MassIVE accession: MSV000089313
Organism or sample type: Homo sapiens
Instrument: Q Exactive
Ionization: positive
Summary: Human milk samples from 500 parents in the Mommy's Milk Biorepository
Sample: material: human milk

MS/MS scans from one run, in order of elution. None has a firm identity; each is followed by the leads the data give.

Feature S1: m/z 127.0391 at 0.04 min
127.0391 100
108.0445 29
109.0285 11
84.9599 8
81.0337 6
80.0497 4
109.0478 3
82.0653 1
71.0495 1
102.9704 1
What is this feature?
Ion formula C6H7O3+; adduct and structure open.

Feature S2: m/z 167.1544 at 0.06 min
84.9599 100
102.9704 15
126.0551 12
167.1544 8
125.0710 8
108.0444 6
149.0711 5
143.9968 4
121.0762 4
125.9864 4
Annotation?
No confident formula. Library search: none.

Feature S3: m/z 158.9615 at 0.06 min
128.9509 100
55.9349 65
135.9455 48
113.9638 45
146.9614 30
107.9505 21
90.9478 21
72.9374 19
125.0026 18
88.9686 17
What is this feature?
Reads as inorganic or metal-containing ion.

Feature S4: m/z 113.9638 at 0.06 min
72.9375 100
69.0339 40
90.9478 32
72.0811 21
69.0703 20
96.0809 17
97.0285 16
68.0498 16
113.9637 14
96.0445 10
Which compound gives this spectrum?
Likely iron adduct ion: FeC2H4NO+. This scan alone may not settle the call.

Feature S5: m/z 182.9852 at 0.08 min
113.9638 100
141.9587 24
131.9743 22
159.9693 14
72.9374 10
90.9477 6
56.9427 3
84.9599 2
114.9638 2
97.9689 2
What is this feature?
Reads as inorganic or metal-containing ion.

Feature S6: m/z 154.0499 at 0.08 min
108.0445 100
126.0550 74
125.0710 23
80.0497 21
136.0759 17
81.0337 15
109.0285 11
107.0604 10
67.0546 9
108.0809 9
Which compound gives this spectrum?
Likely formula C7H7NO3 ([M+H]+, ion C7H8NO3+).
Peak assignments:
  67.0546 C5H7+ (loss of C2HNO3)
  80.0497 C5H6N+ (loss of C2H2O3)
  81.0337 C5H5O+ (loss of C2H3NO2)
  108.0445 C6H6NO+ (loss of CH2O2)
  109.0285 C6H5O2+ (loss of CH3NO)
  126.0550 C6H8NO2+ (loss of CO)

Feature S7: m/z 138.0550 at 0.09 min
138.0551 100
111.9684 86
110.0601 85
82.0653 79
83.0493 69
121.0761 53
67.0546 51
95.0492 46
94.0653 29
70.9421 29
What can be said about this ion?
Ion formula C7H8NO2+; adduct and structure open.
Peak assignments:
  67.0546 C5H7+ (loss of C2HNO2)
  82.0653 C5H8N+ (loss of C2O2)
  83.0493 C5H7O+ (loss of C2HNO)
  94.0653 C6H8N+ (loss of CO2)
  95.0492 C6H7O+ (loss of HNCO)
  110.0601 C6H8NO+ (loss of CO)
  138.0551 precursor

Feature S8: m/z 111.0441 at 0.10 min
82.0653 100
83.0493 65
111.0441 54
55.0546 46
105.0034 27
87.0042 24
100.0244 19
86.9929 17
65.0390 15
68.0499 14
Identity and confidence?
Likely formula C6H6O2 ([M+H]+, ion C6H7O2+).

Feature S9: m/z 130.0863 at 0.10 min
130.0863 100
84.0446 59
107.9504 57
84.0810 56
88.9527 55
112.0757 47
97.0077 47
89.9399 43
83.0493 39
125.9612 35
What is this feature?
Likely formula C6H11NO2 ([M+H]+, ion C6H12NO2+).
Peak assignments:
  83.0493 C5H7O+ (loss of CH5NO)
  84.0446 C4H6NO+ (loss of C2H6O)
  84.0810 C5H10N+ (loss of CH2O2)
  112.0757 C6H10NO+ (loss of H2O)
  130.0863 precursor

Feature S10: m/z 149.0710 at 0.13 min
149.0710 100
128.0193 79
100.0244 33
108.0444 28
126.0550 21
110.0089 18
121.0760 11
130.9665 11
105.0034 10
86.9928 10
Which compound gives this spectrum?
Ion formula C8H9N2O+; adduct and structure open. This scan alone may not settle the call. Much of the strong signal is not assigned to this ion.

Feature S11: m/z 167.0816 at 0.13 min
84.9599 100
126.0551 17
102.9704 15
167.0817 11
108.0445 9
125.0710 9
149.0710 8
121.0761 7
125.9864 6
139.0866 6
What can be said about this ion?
Likely formula C8H10N2O2 ([M+H]+, ion C8H11N2O2+). Much of the strong signal is not assigned to this ion.

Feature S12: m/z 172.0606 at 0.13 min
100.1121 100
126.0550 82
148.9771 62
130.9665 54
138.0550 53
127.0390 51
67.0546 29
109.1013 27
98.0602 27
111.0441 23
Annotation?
Ion formula C7H10NO4+; adduct and structure open. This scan alone may not settle the call.

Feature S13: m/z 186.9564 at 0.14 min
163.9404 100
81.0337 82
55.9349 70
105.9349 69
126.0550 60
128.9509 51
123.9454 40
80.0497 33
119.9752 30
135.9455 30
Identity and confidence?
Reads as inorganic or metal-containing ion.

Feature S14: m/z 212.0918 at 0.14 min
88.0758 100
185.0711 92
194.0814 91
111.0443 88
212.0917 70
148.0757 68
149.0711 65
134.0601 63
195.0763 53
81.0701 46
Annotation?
Losses from the precursor: H2O to 194.0814, CH2O2 + H2O to 148.0757. Small ions: 111.0443 C6H7O2+, 88.0758 C4H10NO+, 81.0701 C6H9+. No confident formula. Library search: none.

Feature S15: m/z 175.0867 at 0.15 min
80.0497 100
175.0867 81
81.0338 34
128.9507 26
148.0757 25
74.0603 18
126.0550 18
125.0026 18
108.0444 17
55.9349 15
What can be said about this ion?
Best ion formula, uncertain: C10H11N2O+. This scan alone may not settle the call.

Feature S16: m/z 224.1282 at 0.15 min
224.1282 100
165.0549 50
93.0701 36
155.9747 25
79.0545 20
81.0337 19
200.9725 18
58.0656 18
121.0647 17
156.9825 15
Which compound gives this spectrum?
Best ion formula, uncertain: C12H18NO3+.
Peak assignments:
  58.0656 C3H8N+
  79.0545 C6H7+
  81.0337 C5H5O+
  93.0701 C7H9+
  121.0647 C8H9O+
  165.0549 C9H9O3+ (loss of C3H9N)
  224.1282 precursor

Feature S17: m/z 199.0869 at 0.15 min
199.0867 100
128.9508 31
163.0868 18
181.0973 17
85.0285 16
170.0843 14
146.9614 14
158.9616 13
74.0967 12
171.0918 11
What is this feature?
Losses from the precursor: CO to 171.0918. Small ions: 171.0918 C11H11N2+. No confident formula. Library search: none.

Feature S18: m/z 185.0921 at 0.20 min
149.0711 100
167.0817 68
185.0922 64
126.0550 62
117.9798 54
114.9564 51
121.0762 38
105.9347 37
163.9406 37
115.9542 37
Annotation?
Ion formula C8H13N2O3+; adduct and structure open. Much of the strong signal is not assigned to this ion.

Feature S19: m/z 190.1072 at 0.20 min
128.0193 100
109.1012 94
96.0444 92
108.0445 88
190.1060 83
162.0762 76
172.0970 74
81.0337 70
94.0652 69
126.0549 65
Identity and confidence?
Ion formula C8H16NO4+; adduct and structure open.
Peak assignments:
  81.0337 C5H5O+
  94.0652 C6H8N+ (loss of C2H8O4)
  96.0444 C5H6NO+ (loss of C3H10O3)
  108.0445 C6H6NO+ (loss of C2H10O3)
  126.0549 C6H8NO2+ (loss of C2H8O2)
  162.0762 C6H12NO4+ (loss of C2H4)
  172.0970 C8H14NO3+ (loss of H2O)
  190.1060 precursor

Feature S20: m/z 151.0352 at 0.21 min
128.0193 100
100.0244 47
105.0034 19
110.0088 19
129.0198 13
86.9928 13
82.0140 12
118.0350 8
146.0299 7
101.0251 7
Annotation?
Likely magnesium adduct ion: MgC5H7N2O2+.

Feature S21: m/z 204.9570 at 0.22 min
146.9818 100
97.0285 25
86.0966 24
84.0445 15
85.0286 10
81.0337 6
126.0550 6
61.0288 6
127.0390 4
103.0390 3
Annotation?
Reads as inorganic or metal-containing ion. This scan alone may not settle the call.

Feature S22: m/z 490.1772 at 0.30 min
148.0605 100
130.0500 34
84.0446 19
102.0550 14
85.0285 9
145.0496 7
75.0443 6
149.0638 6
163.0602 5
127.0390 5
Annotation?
Likely magnesium adduct ion: MgC17H30N4O11+.

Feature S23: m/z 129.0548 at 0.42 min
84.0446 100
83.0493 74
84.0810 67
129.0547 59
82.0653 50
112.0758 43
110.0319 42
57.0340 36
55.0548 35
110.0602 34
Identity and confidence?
Losses from the precursor: CH2O2 to 83.0493, C2H2O3 to 55.0548. Small ions: 84.0446 C4H6NO+, 83.0493 C5H7O+. Often a marker: 84.0446 (glutamate or glutamine fragment); isomers are possible. No confident formula. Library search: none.

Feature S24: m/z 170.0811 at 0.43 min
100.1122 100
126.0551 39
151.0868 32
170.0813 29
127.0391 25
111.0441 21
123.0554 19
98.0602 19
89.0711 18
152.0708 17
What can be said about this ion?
Best ion formula, uncertain: C8H12NO3+.
Peak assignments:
  98.0602 C5H8NO+ (loss of C3H4O2)
  111.0441 C6H7O2+ (loss of C2H5NO)
  126.0551 C6H8NO2+ (loss of C2H4O)
  127.0391 C6H7O3+ (loss of C2H5N)
  152.0708 C8H10NO2+ (loss of H2O)
  170.0813 precursor

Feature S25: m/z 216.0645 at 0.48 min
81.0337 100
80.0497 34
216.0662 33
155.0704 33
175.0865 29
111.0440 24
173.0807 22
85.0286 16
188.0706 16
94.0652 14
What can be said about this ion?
Losses from the precursor: CO to 188.0706. Small ions: 155.0704 C8H11O3+, 111.0440 C6H7O2+, 94.0652 C6H8N+, 85.0286 C4H5O2+, 81.0337 C5H5O+, 80.0497 C5H6N+. No confident formula. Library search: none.

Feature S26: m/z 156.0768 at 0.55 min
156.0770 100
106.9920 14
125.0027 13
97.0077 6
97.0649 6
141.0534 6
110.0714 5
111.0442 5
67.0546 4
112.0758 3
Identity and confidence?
Likely formula C6H9N3O2 ([M+H]+, ion C6H10N3O2+).

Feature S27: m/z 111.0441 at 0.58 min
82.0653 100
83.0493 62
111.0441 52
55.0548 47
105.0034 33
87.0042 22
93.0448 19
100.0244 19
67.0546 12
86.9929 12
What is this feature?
Likely formula C6H6O2 ([M+H]+, ion C6H7O2+).

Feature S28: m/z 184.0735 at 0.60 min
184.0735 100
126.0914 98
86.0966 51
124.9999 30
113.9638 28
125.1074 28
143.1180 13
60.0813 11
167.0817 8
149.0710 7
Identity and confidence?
Ion formula C5H15NO4P+; adduct and structure open.

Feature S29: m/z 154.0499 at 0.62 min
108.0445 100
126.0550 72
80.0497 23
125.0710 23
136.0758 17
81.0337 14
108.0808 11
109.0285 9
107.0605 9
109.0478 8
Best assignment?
Likely formula C7H7NO3 ([M+H]+, ion C7H8NO3+).
Peak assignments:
  80.0497 C5H6N+ (loss of C2H2O3)
  81.0337 C5H5O+ (loss of C2H3NO2)
  108.0445 C6H6NO+ (loss of CH2O2)
  109.0285 C6H5O2+ (loss of CH3NO)
  126.0550 C6H8NO2+ (loss of CO)

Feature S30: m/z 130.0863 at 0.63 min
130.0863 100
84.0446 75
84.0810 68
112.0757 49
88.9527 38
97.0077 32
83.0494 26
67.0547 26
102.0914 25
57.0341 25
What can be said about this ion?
Likely formula C6H11NO2 ([M+H]+, ion C6H12NO2+).
Peak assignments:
  57.0341 C3H5O+ (loss of C3H7NO)
  67.0547 C5H7+ (loss of CH5NO2)
  83.0494 C5H7O+ (loss of CH5NO)
  84.0446 C4H6NO+ (loss of C2H6O)
  84.0810 C5H10N+ (loss of CH2O2)
  102.0914 C5H12NO+ (loss of CO)
  112.0757 C6H10NO+ (loss of H2O)
  130.0863 precursor

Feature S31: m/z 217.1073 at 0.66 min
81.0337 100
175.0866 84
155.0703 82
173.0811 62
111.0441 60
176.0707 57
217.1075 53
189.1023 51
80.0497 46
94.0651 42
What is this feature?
Best ion formula, uncertain: C10H17O5+. This scan alone may not settle the call.

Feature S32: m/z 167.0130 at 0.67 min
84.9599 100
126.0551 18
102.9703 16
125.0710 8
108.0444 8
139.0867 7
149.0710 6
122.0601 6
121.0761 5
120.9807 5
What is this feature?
Likely calcium adduct ion: CaC5H7N2O2+.

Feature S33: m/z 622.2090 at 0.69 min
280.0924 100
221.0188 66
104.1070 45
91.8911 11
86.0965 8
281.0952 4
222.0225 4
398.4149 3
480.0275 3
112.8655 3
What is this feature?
Small ions: 104.1070 C5H14NO+, 86.0965 C5H12N+. Often a marker: 104.1070 (choline); isomers are possible. No confident formula. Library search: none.

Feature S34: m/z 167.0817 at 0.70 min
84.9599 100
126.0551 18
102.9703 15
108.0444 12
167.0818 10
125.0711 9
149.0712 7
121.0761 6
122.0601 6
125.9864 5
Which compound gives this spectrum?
Likely formula C8H10N2O2 ([M+H]+, ion C8H11N2O2+). Much of the strong signal is not assigned to this ion.
